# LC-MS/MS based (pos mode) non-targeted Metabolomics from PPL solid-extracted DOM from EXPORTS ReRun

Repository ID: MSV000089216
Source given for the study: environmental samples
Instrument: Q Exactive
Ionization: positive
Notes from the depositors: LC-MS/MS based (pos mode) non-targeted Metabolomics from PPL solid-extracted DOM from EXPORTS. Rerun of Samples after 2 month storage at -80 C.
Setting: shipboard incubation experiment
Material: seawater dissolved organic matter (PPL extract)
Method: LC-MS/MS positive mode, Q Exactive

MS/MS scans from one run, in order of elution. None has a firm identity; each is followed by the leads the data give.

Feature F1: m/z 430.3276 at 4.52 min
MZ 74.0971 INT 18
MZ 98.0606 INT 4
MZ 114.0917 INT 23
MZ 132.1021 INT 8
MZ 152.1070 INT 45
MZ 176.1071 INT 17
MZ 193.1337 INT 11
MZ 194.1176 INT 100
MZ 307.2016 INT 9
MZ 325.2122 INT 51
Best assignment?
Candidate ion formulas, none certain: C22H44N3O5+ 0.84. The first would be C22H43N3O5 as [M+H]+. Assuming C22H44N3O5+: peaks explained: 194.1176 C11H16NO2+, 193.1337 C11H17N2O+, 176.1071 C11H14NO+, 152.1070 C9H14NO+, 132.1021 C6H14NO2+, 114.0917 C6H12NO+, 98.0606 C5H8NO+, 74.0971 C4H12N+.

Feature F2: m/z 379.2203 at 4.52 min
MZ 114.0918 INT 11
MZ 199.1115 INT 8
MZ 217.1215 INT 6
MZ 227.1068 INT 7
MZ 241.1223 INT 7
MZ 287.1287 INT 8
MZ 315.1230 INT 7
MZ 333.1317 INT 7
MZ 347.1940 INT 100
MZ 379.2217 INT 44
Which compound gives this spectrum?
By mass alone: 114.0918 C6H12NO+.

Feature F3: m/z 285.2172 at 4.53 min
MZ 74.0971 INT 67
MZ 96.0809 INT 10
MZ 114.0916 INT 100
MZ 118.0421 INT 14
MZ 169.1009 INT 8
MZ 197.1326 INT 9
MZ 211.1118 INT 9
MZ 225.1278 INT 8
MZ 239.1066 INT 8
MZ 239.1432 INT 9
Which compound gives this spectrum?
Candidate ion formulas, none certain: C15H29N2O3+ 0.55. The first would be C15H28N2O3 as [M+H]+. Assuming C15H29N2O3+: peaks explained: 114.0916 C6H12NO+, 96.0809 C6H10N+, 74.0971 C4H12N+.

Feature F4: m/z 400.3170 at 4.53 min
MZ 57.0706 INT 3
MZ 74.0970 INT 24 <C4H12N+>
MZ 112.0761 INT 3
MZ 114.0916 INT 100 <C6H12NO+>
MZ 130.0864 INT 17 <C6H12NO2+>
MZ 198.1487 INT 2
MZ 225.1596 INT 6 <C12H21N2O2+>
MZ 226.1437 INT 22 <C12H20NO3+>
MZ 243.1702 INT 25 <C12H23N2O3+>
MZ 327.2276 INT 59
Identity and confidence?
Best ion formula, uncertain: C21H42N3O4+.

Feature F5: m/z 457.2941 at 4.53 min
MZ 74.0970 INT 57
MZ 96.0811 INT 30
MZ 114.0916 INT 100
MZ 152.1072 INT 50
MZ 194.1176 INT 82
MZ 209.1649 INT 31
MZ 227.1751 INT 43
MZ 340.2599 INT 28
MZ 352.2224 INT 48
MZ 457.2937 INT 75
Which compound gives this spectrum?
By mass alone: 152.1072 C9H14NO+, 114.0916 C6H12NO+, 96.0811 C6H10N+, 74.0970 C4H12N+.

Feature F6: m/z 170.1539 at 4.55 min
MZ 57.0706 INT 72 <C4H9+>
MZ 71.0862 INT 6 <C5H11+ loss of C5H9NO>
MZ 74.0970 INT 7 <C4H12N+ loss of C6H8O>
MZ 92.0498 INT 6
MZ 100.0761 INT 11 <C5H10NO+ loss of C5H10>
MZ 128.9509 INT 19
MZ 142.1227 INT 5 <C8H16NO+ loss of C2H4>
MZ 146.9615 INT 16
MZ 147.9449 INT 6
MZ 170.1539 INT 100 <C10H20NO+ precursor>
Identity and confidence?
C10H20NO+; most likely C10H19NO as [M+H]+. No structure assigned.

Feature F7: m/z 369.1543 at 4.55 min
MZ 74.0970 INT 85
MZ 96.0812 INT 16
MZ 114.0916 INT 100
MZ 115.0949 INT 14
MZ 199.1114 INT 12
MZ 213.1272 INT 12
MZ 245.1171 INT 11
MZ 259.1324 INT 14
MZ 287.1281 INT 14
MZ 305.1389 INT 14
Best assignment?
C18H25O8+; most likely C18H24O8 as [M+H]+. No structure assigned. Some main peaks are unassigned, so the spectrum may be mixed.

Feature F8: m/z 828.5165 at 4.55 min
MZ 73.0289 INT 2
MZ 73.0654 INT 3
MZ 87.0445 INT 21 <C4H7O2+>
MZ 89.0602 INT 100 <C4H9O2+ from *CCOCCO>
MZ 107.0708 INT 3
MZ 131.0704 INT 3
MZ 133.0860 INT 40 <C6H13O3+ from *CCOCCOCCO>
MZ 177.1123 INT 7 <C8H17O4+ from *CCOCCOCCOCCO>
Identity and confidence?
[M+NH4]+ of C36H74O19, probably OCCOCCOCCOCCOCCOCCOCCOCCOCCOCCOCCOCCOCCOCCOCCOCCOCCOCCO. Class: Organooxygen compounds.
Candidates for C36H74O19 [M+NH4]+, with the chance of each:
OCCOCCOCCOCCOCCOCCOCCOCCOCCOCCOCCOCCOCCOCCOCCOCCOCCOCCO, p=0.70
not listed, p=0.30
